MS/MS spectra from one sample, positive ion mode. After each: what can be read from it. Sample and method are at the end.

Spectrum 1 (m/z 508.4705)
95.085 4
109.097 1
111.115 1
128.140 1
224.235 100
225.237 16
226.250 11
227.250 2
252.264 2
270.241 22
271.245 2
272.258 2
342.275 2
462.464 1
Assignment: Tentative composition C32H62NO3+. (p = 0.50). RT = 567 s.
Structure candidates for C32H63NO4 [M+H-H2O]+, most likely first: CCCCCCCCCCCCCCCC(=O)NC(C(=O)O)C(O)CCCCCCCCCCCCC (in silico) 16%; none of these 84%
Peaks: 224.235 C15H30N+; 270.241 C16H32NO2+

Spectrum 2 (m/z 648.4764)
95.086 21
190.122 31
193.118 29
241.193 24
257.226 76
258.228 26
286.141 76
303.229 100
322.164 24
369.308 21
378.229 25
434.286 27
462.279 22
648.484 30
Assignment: Small ions: 95.086 C7H11+. No formula scored well. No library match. RT = 556 s

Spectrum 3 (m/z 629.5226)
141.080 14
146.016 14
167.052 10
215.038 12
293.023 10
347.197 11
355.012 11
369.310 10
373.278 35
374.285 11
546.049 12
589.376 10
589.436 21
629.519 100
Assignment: Tentative composition C37H70N2NaO4+. Another ion of the same compound would help confirm this. RT = 618 s

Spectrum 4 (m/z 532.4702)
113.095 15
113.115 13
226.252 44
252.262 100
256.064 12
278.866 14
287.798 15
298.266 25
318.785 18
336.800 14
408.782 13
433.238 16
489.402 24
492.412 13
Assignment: Ion formula C32H63NNaO3+; adduct and structure open. Another ion of the same compound would help confirm this. Some main peaks are unassigned, so the spectrum may be mixed. RT = 598 s

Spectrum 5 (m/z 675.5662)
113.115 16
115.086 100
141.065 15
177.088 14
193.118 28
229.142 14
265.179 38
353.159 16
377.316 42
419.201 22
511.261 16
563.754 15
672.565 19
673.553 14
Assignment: Small ions: 115.086 C5H11N2O+. No formula scored well. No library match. RT = 584 s

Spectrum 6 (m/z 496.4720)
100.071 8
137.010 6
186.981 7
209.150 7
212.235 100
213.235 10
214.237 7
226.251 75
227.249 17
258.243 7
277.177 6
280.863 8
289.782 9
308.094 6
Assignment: Tentative composition C31H62NO3+. (p = 0.61). RT = 580 s.
Peaks: 212.235 C14H30N+; 226.251 C15H32N+; 258.243 C15H32NO2+

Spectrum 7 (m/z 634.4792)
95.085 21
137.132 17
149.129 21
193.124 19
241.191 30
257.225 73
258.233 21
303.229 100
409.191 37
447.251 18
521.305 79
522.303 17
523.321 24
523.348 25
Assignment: Tentative composition C34H69NO7P+. RT = 555 s

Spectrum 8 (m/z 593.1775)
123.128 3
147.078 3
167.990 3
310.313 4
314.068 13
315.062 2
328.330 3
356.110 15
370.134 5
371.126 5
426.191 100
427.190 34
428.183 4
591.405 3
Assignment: Tentative formulas, best first: C33H30NaO9+, score 0.12. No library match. RT = 554 s

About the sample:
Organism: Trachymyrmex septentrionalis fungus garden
Mass spectrometer: maXis
Method: C18 UHPLC, maXis Q-TOF ESI
Extract: DCM:MeOH 2:1
Material: fungus garden
Title: 20180213 NSF FGA metadata MassIVE
